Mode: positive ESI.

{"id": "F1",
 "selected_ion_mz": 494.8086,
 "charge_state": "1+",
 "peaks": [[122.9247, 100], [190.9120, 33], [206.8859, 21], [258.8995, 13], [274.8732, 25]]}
Likely inorganic or metal-containing ion. Retention 1.8 min.

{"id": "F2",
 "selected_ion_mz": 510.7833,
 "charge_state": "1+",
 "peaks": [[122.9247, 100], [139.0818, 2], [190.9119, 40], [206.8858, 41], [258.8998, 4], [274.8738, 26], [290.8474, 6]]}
Likely inorganic or metal-containing ion. Retention 1.8 min.

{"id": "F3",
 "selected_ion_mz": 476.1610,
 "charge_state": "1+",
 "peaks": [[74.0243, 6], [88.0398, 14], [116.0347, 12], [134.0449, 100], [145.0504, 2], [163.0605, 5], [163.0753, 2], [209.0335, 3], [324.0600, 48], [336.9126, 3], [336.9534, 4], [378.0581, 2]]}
Ion formula C16H30NO15+; adduct and structure open. A better scan would help confirm this. Retention 1.9 min.
Peak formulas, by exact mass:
- 163.0605 = C6H11O5+

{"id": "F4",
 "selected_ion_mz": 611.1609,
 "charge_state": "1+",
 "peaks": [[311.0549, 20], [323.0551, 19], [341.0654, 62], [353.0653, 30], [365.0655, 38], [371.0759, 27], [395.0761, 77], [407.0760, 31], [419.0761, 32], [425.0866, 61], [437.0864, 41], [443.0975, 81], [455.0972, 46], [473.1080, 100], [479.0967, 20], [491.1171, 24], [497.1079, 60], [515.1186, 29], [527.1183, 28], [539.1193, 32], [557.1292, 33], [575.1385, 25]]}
Ion formula C27H31O16+; adduct and structure open. Retention 1.9 min.
Peak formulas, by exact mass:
- 311.0549 = C17H11O6+
- 323.0551 = C18H11O6+
- 341.0654 = C18H13O7+
- 353.0653 = C19H13O7+
- 371.0759 = C19H15O8+
- 443.0975 = C22H19O10+
- 473.1080 = C23H21O11+
- 479.0967 = C25H19O10+
- 497.1079 = C25H21O11+
- 515.1186 = C25H23O12+
- 527.1183 = C26H23O12+
- 539.1193 = C27H23O12+
- 557.1292 = C27H25O13+
- 575.1385 = C27H27O14+

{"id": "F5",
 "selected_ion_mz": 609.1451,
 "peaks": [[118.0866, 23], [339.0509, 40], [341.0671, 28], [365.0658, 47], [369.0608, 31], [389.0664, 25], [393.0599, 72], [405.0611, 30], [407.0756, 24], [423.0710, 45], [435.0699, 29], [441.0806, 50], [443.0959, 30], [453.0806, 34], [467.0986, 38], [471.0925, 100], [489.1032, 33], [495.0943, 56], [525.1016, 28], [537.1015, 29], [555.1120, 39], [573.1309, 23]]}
Likely formula C27H28O16 ([M+H]+, ion C27H29O16+). Retention 2.0 min.

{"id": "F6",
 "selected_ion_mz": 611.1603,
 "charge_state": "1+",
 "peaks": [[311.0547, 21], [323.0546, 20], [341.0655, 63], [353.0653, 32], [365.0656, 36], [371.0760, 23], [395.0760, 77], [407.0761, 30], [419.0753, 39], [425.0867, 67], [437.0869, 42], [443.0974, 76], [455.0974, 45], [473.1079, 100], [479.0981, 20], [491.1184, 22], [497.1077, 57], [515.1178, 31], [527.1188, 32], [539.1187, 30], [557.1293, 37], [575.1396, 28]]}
Ion formula C27H31O16+; adduct and structure open. Retention 2.0 min.
Peak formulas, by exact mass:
- 311.0547 = C17H11O6+
- 323.0546 = C18H11O6+
- 341.0655 = C18H13O7+
- 353.0653 = C19H13O7+
- 371.0760 = C19H15O8+
- 443.0974 = C22H19O10+
- 473.1079 = C23H21O11+
- 479.0981 = C25H19O10+
- 491.1184 = C23H23O12+
- 497.1077 = C25H21O11+
- 515.1178 = C25H23O12+
- 527.1188 = C26H23O12+
- 539.1187 = C27H23O12+
- 557.1293 = C27H25O13+
- 575.1396 = C27H27O14+

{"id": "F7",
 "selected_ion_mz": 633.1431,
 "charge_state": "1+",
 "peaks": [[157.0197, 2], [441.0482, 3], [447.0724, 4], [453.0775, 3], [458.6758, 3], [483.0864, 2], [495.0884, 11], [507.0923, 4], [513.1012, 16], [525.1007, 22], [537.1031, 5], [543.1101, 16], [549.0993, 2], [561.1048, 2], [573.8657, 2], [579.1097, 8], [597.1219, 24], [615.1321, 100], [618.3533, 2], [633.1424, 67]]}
[M+Na]+ of C27H30O16; probably Luteolin 6-C-glucoside 8-C-arabinoside, O=c1cc(-c2ccc(O)c(O)c2)oc2c(C3OC(CO)C(O)C(O)C3O)c(O)c(C3OC(CO)C(O)C(O)C3O)c(O)c12 or a near isomer. Retention 2.1 min.
Peak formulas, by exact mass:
- 507.0923 = C26H19O11+
- 513.1012 = C23H22NaO12+
- 525.1007 = C24H22NaO12+
- 537.1031 = C27H21O12+
- 543.1101 = C24H24NaO13+
- 615.1321 = C27H28NaO15+
- 633.1424 = C27H30NaO16+ (precursor)
Structure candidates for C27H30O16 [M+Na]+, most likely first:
- Luteolin 6-C-glucoside 8-C-arabinoside, O=c1cc(-c2ccc(O)c(O)c2)oc2c(C3OC(CO)C(O)C(O)C3O)c(O)c(C3OC(CO)C(O)C(O)C3O)c(O)c12: 0.36
- not listed: 0.64

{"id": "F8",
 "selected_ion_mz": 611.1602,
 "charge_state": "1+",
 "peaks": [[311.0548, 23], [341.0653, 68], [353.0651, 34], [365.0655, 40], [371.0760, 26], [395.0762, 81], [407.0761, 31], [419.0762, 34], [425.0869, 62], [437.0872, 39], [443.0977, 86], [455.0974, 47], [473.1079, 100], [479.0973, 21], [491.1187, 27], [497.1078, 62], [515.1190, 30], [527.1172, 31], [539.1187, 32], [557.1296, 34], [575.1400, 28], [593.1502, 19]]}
Ion formula C27H31O16+; adduct and structure open. Retention 2.1 min.
Peak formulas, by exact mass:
- 311.0548 = C17H11O6+
- 341.0653 = C18H13O7+
- 353.0651 = C19H13O7+
- 371.0760 = C19H15O8+
- 443.0977 = C22H19O10+
- 473.1079 = C23H21O11+
- 479.0973 = C25H19O10+
- 491.1187 = C23H23O12+
- 497.1078 = C25H21O11+
- 515.1190 = C25H23O12+
- 539.1187 = C27H23O12+
- 557.1296 = C27H25O13+
- 575.1400 = C27H27O14+
- 593.1502 = C27H29O15+

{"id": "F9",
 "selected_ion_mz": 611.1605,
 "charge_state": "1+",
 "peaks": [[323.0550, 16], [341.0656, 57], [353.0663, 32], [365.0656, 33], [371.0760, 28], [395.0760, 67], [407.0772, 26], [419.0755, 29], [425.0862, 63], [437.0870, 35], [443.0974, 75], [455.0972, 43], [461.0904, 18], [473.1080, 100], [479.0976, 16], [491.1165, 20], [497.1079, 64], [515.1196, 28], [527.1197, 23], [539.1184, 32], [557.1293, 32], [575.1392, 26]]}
Ion formula C27H31O16+; adduct and structure open. Retention 2.1 min.
Peak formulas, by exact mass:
- 323.0550 = C18H11O6+
- 341.0656 = C18H13O7+
- 353.0663 = C19H13O7+
- 371.0760 = C19H15O8+
- 443.0974 = C22H19O10+
- 473.1080 = C23H21O11+
- 479.0976 = C25H19O10+
- 497.1079 = C25H21O11+
- 515.1196 = C25H23O12+
- 527.1197 = C26H23O12+
- 539.1184 = C27H23O12+
- 557.1293 = C27H25O13+
- 575.1392 = C27H27O14+

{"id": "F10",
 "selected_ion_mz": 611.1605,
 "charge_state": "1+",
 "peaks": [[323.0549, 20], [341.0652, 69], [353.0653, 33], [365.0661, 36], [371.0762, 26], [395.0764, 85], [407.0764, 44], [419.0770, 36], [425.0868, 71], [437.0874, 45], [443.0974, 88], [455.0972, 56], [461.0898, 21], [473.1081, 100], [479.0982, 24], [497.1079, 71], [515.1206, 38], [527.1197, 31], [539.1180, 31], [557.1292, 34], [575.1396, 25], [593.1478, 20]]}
Ion formula C27H31O16+; adduct and structure open. Retention 2.2 min.
Peak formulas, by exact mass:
- 323.0549 = C18H11O6+
- 341.0652 = C18H13O7+
- 353.0653 = C19H13O7+
- 371.0762 = C19H15O8+
- 443.0974 = C22H19O10+
- 473.1081 = C23H21O11+
- 479.0982 = C25H19O10+
- 497.1079 = C25H21O11+
- 527.1197 = C26H23O12+
- 539.1180 = C27H23O12+
- 557.1292 = C27H25O13+
- 575.1396 = C27H27O14+

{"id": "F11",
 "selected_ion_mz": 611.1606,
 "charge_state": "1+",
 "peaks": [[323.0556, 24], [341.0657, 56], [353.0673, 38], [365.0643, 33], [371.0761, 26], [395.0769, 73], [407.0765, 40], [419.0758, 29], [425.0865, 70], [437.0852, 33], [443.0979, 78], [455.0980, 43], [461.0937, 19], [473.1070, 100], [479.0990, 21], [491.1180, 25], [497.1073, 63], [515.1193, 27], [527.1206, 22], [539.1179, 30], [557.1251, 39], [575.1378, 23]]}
Ion formula C27H31O16+; adduct and structure open. Retention 2.2 min.
Peak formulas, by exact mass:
- 323.0556 = C18H11O6+
- 341.0657 = C18H13O7+
- 371.0761 = C19H15O8+
- 443.0979 = C22H19O10+
- 461.0937 = C18H21O14+
- 473.1070 = C23H21O11+
- 479.0990 = C25H19O10+
- 491.1180 = C23H23O12+
- 497.1073 = C25H21O11+
- 515.1193 = C25H23O12+
- 539.1179 = C27H23O12+

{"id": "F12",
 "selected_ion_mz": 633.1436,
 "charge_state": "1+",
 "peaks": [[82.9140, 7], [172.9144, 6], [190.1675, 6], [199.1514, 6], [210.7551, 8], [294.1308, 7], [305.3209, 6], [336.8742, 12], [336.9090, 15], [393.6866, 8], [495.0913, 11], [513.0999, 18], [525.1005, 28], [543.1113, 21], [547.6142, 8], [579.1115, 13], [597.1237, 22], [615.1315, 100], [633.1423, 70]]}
[M+Na]+ of C27H30O16; probably Luteolin 6-C-glucoside 8-C-arabinoside, O=c1cc(-c2ccc(O)c(O)c2)oc2c(C3OC(CO)C(O)C(O)C3O)c(O)c(C3OC(CO)C(O)C(O)C3O)c(O)c12 or a near isomer. Retention 2.3 min.
Peak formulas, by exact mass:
- 513.0999 = C23H22NaO12+
- 525.1005 = C24H22NaO12+
- 543.1113 = C24H24NaO13+
- 615.1315 = C27H28NaO15+
- 633.1423 = C27H30NaO16+ (precursor)
Structure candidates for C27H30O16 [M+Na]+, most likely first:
- Luteolin 6-C-glucoside 8-C-arabinoside, O=c1cc(-c2ccc(O)c(O)c2)oc2c(C3OC(CO)C(O)C(O)C3O)c(O)c(C3OC(CO)C(O)C(O)C3O)c(O)c12: 0.35
- not listed: 0.65

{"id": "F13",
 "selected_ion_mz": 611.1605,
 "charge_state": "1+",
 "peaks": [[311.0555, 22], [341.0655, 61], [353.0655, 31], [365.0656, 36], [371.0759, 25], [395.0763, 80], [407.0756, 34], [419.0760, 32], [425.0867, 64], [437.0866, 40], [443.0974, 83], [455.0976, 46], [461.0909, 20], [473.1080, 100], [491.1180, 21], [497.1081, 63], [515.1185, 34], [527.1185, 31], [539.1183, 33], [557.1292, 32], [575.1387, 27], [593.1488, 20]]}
Ion formula C27H31O16+; adduct and structure open. Retention 2.3 min.
Peak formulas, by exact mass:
- 311.0555 = C17H11O6+
- 341.0655 = C18H13O7+
- 353.0655 = C19H13O7+
- 371.0759 = C19H15O8+
- 443.0974 = C22H19O10+
- 473.1080 = C23H21O11+
- 491.1180 = C23H23O12+
- 497.1081 = C25H21O11+
- 515.1185 = C25H23O12+
- 527.1185 = C26H23O12+
- 539.1183 = C27H23O12+
- 557.1292 = C27H25O13+
- 575.1387 = C27H27O14+

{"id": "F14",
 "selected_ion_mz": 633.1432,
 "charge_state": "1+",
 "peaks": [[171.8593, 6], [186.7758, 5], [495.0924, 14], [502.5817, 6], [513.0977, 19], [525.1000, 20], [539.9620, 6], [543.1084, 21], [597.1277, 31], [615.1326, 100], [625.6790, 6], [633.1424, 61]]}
[M+Na]+ of C27H30O16; a weak lead is Luteolin 3',4'-di-O-beta-D-glucopyranoside, O=c1cc(-c2ccc(OC3OC(CO)C(O)C(O)C3O)c(OC3OC(CO)C(O)C(O)C3O)c2)oc2cc(O)cc(O)c12 or something close to it. This ion alone may not settle the call. Retention 2.3 min.
Peak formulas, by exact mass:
- 495.0924 = C25H19O11+
- 525.1000 = C24H22NaO12+
- 615.1326 = C27H28NaO15+
- 633.1424 = C27H30NaO16+ (precursor)

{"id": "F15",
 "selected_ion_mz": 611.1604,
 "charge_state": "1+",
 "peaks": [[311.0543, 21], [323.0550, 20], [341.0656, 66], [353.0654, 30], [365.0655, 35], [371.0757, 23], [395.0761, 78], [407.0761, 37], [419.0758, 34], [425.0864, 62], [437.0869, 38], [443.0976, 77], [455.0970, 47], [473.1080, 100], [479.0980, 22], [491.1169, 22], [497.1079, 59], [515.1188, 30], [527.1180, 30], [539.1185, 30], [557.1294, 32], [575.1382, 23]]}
Ion formula C27H31O16+; adduct and structure open. Retention 2.3 min.
Peak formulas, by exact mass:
- 323.0550 = C18H11O6+
- 341.0656 = C18H13O7+
- 353.0654 = C19H13O7+
- 371.0757 = C19H15O8+
- 443.0976 = C22H19O10+
- 473.1080 = C23H21O11+
- 479.0980 = C25H19O10+
- 497.1079 = C25H21O11+
- 515.1188 = C25H23O12+
- 527.1180 = C26H23O12+
- 539.1185 = C27H23O12+
- 557.1294 = C27H25O13+

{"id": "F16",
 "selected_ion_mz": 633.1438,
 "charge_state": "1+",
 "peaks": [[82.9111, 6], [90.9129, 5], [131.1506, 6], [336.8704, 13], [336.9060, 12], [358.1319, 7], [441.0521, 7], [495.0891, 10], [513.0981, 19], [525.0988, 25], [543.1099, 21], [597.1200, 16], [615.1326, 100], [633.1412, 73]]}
[M+Na]+ of C27H30O16; probably Luteolin 6-C-glucoside 8-C-arabinoside, O=c1cc(-c2ccc(O)c(O)c2)oc2c(C3OC(CO)C(O)C(O)C3O)c(O)c(C3OC(CO)C(O)C(O)C3O)c(O)c12 or a near isomer. Retention 2.3 min.
Peak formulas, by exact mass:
- 441.0521 = C14H17O16+
- 495.0891 = C23H20NaO11+
- 543.1099 = C24H24NaO13+
- 615.1326 = C27H28NaO15+
- 633.1412 = C27H30NaO16+ (precursor)
Structure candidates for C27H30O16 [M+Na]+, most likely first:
- Luteolin 6-C-glucoside 8-C-arabinoside, O=c1cc(-c2ccc(O)c(O)c2)oc2c(C3OC(CO)C(O)C(O)C3O)c(O)c(C3OC(CO)C(O)C(O)C3O)c(O)c12: 0.35
- not listed: 0.65

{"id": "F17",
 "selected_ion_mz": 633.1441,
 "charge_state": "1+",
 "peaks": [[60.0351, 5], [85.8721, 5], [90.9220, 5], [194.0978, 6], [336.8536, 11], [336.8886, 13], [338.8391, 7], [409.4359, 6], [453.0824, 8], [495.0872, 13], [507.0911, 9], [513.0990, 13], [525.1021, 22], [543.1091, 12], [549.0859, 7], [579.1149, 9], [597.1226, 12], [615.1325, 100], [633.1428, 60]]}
[M+Na]+ of C27H30O16; probably Luteolin 6-C-glucoside 8-C-arabinoside, O=c1cc(-c2ccc(O)c(O)c2)oc2c(C3OC(CO)C(O)C(O)C3O)c(O)c(C3OC(CO)C(O)C(O)C3O)c(O)c12 or a near isomer. Retention 2.3 min.
Peak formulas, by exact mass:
- 549.0859 = C22H22NaO15+
- 615.1325 = C27H28NaO15+
- 633.1428 = C27H30NaO16+ (precursor)
Structure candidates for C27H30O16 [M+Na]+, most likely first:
- Luteolin 6-C-glucoside 8-C-arabinoside, O=c1cc(-c2ccc(O)c(O)c2)oc2c(C3OC(CO)C(O)C(O)C3O)c(O)c(C3OC(CO)C(O)C(O)C3O)c(O)c12: 0.35
- not listed: 0.65

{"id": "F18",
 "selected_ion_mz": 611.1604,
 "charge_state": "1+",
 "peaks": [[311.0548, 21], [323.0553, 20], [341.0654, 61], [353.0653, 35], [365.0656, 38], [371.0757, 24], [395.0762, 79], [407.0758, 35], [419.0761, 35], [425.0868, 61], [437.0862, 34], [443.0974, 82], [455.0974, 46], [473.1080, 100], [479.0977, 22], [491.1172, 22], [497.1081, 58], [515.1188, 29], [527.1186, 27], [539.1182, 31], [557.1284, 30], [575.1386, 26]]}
Ion formula C27H31O16+; adduct and structure open. Retention 2.3 min.
Peak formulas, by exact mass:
- 311.0548 = C17H11O6+
- 323.0553 = C18H11O6+
- 341.0654 = C18H13O7+
- 353.0653 = C19H13O7+
- 371.0757 = C19H15O8+
- 443.0974 = C22H19O10+
- 473.1080 = C23H21O11+
- 479.0977 = C25H19O10+
- 497.1081 = C25H21O11+
- 515.1188 = C25H23O12+
- 527.1186 = C26H23O12+
- 539.1182 = C27H23O12+
- 557.1284 = C27H25O13+
- 575.1386 = C27H27O14+

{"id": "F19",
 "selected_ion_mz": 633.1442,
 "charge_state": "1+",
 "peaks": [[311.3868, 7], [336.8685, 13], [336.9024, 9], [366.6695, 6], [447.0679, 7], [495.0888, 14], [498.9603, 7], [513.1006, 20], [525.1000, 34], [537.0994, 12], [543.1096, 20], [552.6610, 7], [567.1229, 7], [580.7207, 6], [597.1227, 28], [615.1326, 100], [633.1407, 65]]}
[M+Na]+ of C27H30O16; probably Luteolin 6-C-glucoside 8-C-arabinoside, O=c1cc(-c2ccc(O)c(O)c2)oc2c(C3OC(CO)C(O)C(O)C3O)c(O)c(C3OC(CO)C(O)C(O)C3O)c(O)c12 or a near isomer. Retention 2.4 min.
Peak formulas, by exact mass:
- 495.0888 = C23H20NaO11+
- 513.1006 = C23H22NaO12+
- 525.1000 = C24H22NaO12+
- 615.1326 = C27H28NaO15+
- 633.1407 = C27H30NaO16+ (precursor)
Structure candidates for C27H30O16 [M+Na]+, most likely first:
- Luteolin 6-C-glucoside 8-C-arabinoside, O=c1cc(-c2ccc(O)c(O)c2)oc2c(C3OC(CO)C(O)C(O)C3O)c(O)c(C3OC(CO)C(O)C(O)C3O)c(O)c12: 0.35
- not listed: 0.65

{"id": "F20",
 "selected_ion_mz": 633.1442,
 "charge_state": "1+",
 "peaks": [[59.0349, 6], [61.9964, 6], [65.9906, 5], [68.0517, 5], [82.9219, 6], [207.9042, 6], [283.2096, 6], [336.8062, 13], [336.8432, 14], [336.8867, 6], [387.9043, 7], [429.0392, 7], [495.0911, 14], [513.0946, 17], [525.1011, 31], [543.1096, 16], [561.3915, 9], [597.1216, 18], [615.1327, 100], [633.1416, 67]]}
Tentatively Luteolin 6-C-glucoside 8-C-arabinoside, O=c1cc(-c2ccc(O)c(O)c2)oc2c(C3OC(CO)C(O)C(O)C3O)c(O)c(C3OC(CO)C(O)C(O)C3O)c(O)c12 (C27H30O16, [M+Na]+). A better scan would help confirm this. Retention 2.4 min.
Peak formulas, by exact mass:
- 495.0911 = C23H20NaO11+
- 525.1011 = C24H22NaO12+
- 615.1327 = C27H28NaO15+
- 633.1416 = C27H30NaO16+ (precursor)
Structure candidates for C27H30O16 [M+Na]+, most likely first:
- Luteolin 6-C-glucoside 8-C-arabinoside, O=c1cc(-c2ccc(O)c(O)c2)oc2c(C3OC(CO)C(O)C(O)C3O)c(O)c(C3OC(CO)C(O)C(O)C3O)c(O)c12: 0.54
- not listed: 0.46

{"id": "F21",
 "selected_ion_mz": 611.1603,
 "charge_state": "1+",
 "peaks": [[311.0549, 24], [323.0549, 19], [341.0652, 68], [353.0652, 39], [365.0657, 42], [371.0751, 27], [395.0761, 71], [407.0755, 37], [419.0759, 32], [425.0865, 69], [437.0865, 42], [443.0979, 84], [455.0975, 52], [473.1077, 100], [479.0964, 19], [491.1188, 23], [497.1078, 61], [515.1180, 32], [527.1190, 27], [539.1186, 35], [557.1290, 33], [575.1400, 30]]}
Ion formula C27H31O16+; adduct and structure open. Retention 2.4 min.
Peak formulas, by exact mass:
- 311.0549 = C17H11O6+
- 323.0549 = C18H11O6+
- 341.0652 = C18H13O7+
- 353.0652 = C19H13O7+
- 443.0979 = C22H19O10+
- 473.1077 = C23H21O11+
- 479.0964 = C25H19O10+
- 491.1188 = C23H23O12+
- 497.1078 = C25H21O11+
- 515.1180 = C25H23O12+
- 527.1190 = C26H23O12+
- 539.1186 = C27H23O12+
- 557.1290 = C27H25O13+
- 575.1400 = C27H27O14+

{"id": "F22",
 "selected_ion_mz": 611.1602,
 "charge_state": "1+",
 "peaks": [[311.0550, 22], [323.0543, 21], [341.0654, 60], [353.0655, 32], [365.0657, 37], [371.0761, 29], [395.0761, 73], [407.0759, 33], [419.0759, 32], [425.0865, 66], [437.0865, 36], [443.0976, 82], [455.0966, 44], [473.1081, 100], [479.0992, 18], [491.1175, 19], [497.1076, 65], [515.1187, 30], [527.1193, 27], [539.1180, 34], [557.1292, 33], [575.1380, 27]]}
Ion formula C27H31O16+; adduct and structure open. Retention 2.4 min.
Peak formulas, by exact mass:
- 311.0550 = C17H11O6+
- 341.0654 = C18H13O7+
- 353.0655 = C19H13O7+
- 371.0761 = C19H15O8+
- 443.0976 = C22H19O10+
- 473.1081 = C23H21O11+
- 479.0992 = C25H19O10+
- 491.1175 = C23H23O12+
- 497.1076 = C25H21O11+
- 515.1187 = C25H23O12+
- 527.1193 = C26H23O12+
- 539.1180 = C27H23O12+
- 557.1292 = C27H25O13+

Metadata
Sample origin: Erythrina herbacea
MS platform: Orbitrap Fusion
Sample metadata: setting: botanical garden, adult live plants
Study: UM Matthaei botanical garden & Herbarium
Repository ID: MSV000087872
